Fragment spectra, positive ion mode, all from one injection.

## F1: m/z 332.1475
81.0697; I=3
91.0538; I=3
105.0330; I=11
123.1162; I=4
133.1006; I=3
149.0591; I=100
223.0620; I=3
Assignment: Likely Diethylene glycol dibenzoate, O=C(OCCOCCOC(=O)c1ccccc1)c1ccccc1 (C18H18O5, [M+NH4]+). tR 9.9 min.
Peaks:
105.0330: C7H5O+ benzoyl
149.0591: C9H9O2+ loss of C9H13NO3
Possible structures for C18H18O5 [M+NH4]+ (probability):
Diethylene glycol dibenzoate, O=C(OCCOCCOC(=O)c1ccccc1)c1ccccc1 0.83
other 0.17

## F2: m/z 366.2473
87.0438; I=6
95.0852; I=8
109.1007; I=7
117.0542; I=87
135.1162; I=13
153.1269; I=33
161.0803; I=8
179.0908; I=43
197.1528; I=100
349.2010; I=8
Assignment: C17H36NO7+; most likely C17H32O7 as [M+NH4]+. No structure assigned. tR 8.2 min.
Peaks:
87.0438: C4H7O2+
95.0852: C7H11+
109.1007: C8H13+
117.0542: C5H9O3+
135.1162: C10H15+
153.1269: C10H17O+
161.0803: C7H13O4+
179.0908: C7H15O5+ loss of C10H21NO2
197.1528: C12H21O2+ loss of C5H15NO5

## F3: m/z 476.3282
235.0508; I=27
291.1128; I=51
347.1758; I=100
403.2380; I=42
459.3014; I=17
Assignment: Tentatively bis(2,4-ditert-butylphenyl) hydrogen phosphite, CC(C)(C)c1ccc(OP(O)Oc2ccc(C(C)(C)C)cc2C(C)(C)C)c(C(C)(C)C)c1 (C28H43O3P, [M+NH4]+). Likely class: Benzene and substituted derivatives. tR 11.9 min.
Peaks:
235.0508: C12H12O3P+
291.1128: C16H20O3P+ loss of C12H27N
347.1758: C20H28O3P+ loss of C8H19N
403.2380: C24H36O3P+ loss of C4H11N
459.3014: C28H44O3P+ loss of NH3
Possible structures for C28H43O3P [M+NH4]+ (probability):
bis(2,4-ditert-butylphenyl) hydrogen phosphite, CC(C)(C)c1ccc(OP(O)Oc2ccc(C(C)(C)C)cc2C(C)(C)C)c(C(C)(C)C)c1 0.57
other 0.43

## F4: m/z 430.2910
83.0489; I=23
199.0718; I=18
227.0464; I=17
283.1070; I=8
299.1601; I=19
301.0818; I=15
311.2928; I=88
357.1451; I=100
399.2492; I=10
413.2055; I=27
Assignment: Neutral losses: CH5N to 399.2492. Small ions: 83.0489 C5H7O+. tR 10.4 min.

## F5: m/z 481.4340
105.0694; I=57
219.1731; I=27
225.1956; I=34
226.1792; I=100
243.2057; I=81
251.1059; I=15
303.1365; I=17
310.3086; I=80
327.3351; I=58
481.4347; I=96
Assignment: C29H57N2O3+; most likely C29H56N2O3 as [M+H]+. No structure assigned. tR 11.2 min.
Peaks:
105.0694: C8H9+
219.1731: C15H23O+
225.1956: C13H25N2O+
226.1792: C13H24NO2+
243.2057: C13H27N2O2+
310.3086: C20H40NO+ loss of C9H17NO2
327.3351: C20H43N2O+ loss of C9H14O2
481.4347: C29H57N2O3+ precursor

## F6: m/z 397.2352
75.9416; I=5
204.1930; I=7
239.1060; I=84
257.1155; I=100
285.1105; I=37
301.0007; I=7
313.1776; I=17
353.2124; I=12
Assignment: Tentative composition C25H33O4+. tR 12.0 min.
Peaks:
239.1060: C16H15O2+ loss of C9H18O2
257.1155: C16H17O3+ loss of C9H16O
285.1105: C17H17O4+ loss of C8H16
313.1776: C20H25O3+ loss of C5H8O

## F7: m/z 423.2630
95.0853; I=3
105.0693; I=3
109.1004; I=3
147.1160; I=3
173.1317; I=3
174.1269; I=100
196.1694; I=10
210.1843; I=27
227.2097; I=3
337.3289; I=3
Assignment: Tentative composition C26H35N2O3+. tR 9.6 min.
Peaks:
174.1269: C12H16N+
196.1694: C12H22NO+
210.1843: C13H24NO+

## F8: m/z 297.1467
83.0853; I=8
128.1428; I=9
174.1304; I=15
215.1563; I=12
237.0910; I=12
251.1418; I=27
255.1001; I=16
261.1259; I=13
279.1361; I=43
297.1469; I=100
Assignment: C19H21O3+; most likely C19H20O3 as [M+H]+. No structure assigned. tR 9.5 min.
Peaks:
83.0853: C6H11+
237.0910: C16H13O2+ loss of C3H8O
251.1418: C18H19O+ loss of CH2O2
255.1001: C16H15O3+ loss of C3H6
261.1259: C19H17O+ loss of 2 H2O
279.1361: C19H19O2+ loss of H2O
297.1469: C19H21O3+ precursor
Possible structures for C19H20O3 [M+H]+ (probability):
Cryptotanshinone, C=C1COc2c1c(O)c(O)c1c3c(ccc21)C(C)(C)CCC3 0.30
CC1CC2=C(O1)C(=O)c1c(ccc3c1CCCC3(C)C)C2=O 0.08
CC1OCC2=C1C(=O)C(=O)c1c2ccc2c1CCCC2(C)C 0.05
CC1CC2=C(O1)c1ccc3c(c1C(=O)C2=O)CCCC3(C)C 0.05
other 0.52

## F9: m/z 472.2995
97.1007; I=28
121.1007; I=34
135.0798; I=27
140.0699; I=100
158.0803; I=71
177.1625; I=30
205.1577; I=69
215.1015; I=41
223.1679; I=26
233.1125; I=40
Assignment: Small ions: 158.0803 C7H12NO3+, 140.0699 C7H10NO2+, 135.0798 C9H11O+, 121.1007 C9H13+, 97.1007 C7H13+. Formula candidates: C23H42N3O7+ (100% of fragment height). tR 9.3 min.

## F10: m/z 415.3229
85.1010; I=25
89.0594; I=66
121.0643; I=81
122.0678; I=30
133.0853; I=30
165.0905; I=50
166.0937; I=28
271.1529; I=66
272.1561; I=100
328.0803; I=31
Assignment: Tentative composition C24H47O3S+. Another ion of the same compound would help confirm this. Much of the strong signal is not assigned to this ion. tR 10.7 min.

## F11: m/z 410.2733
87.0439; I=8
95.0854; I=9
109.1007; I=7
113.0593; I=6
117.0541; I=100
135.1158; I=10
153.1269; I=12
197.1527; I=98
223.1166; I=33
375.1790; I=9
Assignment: Tentative composition C19H40NO8+. tR 8.2 min.
Peaks:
87.0439: C4H7O2+
95.0854: C7H11+
109.1007: C8H13+
113.0593: C6H9O2+
117.0541: C5H9O3+
135.1158: C10H15+
153.1269: C10H17O+
197.1527: C12H21O2+
223.1166: C9H19O6+ loss of C10H21NO2

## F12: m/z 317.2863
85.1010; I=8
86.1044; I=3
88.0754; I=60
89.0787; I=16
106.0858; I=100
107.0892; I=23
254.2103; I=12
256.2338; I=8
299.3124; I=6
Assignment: Tentative composition C18H38NO3+. The selected precursor is its M+1 isotope peak. tR 9.9 min.

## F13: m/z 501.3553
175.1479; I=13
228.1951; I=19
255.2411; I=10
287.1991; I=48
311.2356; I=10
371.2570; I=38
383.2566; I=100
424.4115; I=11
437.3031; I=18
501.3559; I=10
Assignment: Tentative composition C31H49O5+. tR 11.8 min.
Peaks:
175.1479: C13H19+
287.1991: C19H27O2+
311.2356: C22H31O+ loss of C9H18O4
371.2570: C24H35O3+ loss of C7H14O2
383.2566: C25H35O3+ loss of C6H14O2
437.3031: C29H41O3+ loss of C2H8O2
501.3559: C31H49O5+ precursor

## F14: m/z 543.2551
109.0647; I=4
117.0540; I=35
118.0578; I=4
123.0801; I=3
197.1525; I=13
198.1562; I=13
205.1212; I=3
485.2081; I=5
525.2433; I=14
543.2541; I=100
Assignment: Neutral losses: H2O to 525.2433. Small ions: 123.0801 C8H11O+, 117.0540 C5H9O3+, 109.0647 C7H9O+. Formula candidates: C29H36N4NaO5+ (73% of fragment height). tR 8.3 min.

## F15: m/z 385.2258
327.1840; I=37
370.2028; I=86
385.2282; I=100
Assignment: Formula candidates: C26H29N2O+ (66% of fragment height). If right, neutral C26H28N2O, [M+H]+. tR 8.1 min.

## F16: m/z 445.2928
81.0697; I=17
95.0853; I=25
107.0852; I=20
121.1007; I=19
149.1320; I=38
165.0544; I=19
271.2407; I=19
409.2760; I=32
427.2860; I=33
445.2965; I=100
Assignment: Small ions: 149.1320 C11H17+, 121.1007 C9H13+, 107.0852 C8H11+, 95.0853 C7H11+, 81.0697 C6H9+. tR 9.5 min.

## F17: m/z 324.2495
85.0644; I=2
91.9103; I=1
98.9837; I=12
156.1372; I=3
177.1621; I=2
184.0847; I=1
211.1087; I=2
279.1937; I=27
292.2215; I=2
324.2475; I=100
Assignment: Small ions: 156.1372 C9H18NO+, 85.0644 C5H9O+. tR 10.1 min.

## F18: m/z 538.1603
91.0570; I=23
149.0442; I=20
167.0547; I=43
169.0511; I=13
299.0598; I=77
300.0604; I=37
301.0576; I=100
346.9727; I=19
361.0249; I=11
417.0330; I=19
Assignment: Small ions: 149.0442 C5H9O5+. tR 12.0 min.

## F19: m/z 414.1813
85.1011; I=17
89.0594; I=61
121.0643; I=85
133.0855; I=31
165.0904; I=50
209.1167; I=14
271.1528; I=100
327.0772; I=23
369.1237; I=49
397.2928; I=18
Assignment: Neutral losses: C2H7N to 369.1237. Small ions: 165.0904 C10H13O2+, 133.0855 C6H13O3+, 121.0643 C8H9O+, 89.0594 C4H9O2+, 85.1011 C6H13+. tR 10.7 min.

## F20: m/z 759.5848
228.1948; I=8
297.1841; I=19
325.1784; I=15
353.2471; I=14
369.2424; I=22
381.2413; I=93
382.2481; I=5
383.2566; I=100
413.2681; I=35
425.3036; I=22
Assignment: Formula candidates: C45H79N2O7+ (90% of fragment height). tR 12.2 min.

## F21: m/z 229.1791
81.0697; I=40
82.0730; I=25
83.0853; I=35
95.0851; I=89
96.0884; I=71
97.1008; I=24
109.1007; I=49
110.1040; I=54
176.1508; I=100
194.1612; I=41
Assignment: C13H25O3+; most likely C13H24O3 as [M+H]+. No structure assigned. Much of the strong signal is not assigned to this ion. tR 8.2 min.

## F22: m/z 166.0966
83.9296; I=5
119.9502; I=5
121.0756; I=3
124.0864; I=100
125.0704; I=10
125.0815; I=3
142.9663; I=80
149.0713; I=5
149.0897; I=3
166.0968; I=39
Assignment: Tentative composition C8H12N3O+. tR 13.1 min.
Peaks:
124.0864: C6H10N3+ loss of C2H2O
125.0704: C6H9N2O+ loss of C2H3N
166.0968: C8H12N3O+ precursor

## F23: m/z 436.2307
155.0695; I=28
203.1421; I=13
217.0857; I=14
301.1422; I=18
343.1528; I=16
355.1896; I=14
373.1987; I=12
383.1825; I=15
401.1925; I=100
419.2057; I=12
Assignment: C23H34NO7+; most likely C23H30O7 as [M+NH4]+. No structure assigned. tR 8.5 min.
Peaks:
155.0695: C8H11O3+
203.1421: C14H19O+
217.0857: C13H13O3+
301.1422: C18H21O4+ loss of C5H13NO3
343.1528: C20H23O5+ loss of C3H11NO2
355.1896: C22H27O4+ loss of CH7NO3
373.1987: C22H29O5+ loss of CH5NO2
383.1825: C23H27O5+ loss of 2 H2O + NH3
419.2057: C23H31O7+ loss of NH3
Possible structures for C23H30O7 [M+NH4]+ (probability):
10Z-isocitreoviridinol, COc1cc(=O)oc(C=CC=CC=CC2(C)OC3(C)C(C)OC(C)(C2O)C3O)c1C 0.08
Penicillstressol, COc1cc(=O)oc(C(O)C=CC=CC=C(C)C2OC3(C)C(C)OC2(C)C3O)c1C 0.03
other 0.89

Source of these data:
Source given for the study: environmental samples
Instrument: Q Exactive
Preparation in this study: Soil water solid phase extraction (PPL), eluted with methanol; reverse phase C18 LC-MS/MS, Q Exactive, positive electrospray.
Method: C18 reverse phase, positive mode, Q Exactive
Material: soil dissolved organic matter
Setting: Amazon rain-forest soil
Extract: solid phase extraction (PPL), methanol
Data set: Soil DOM
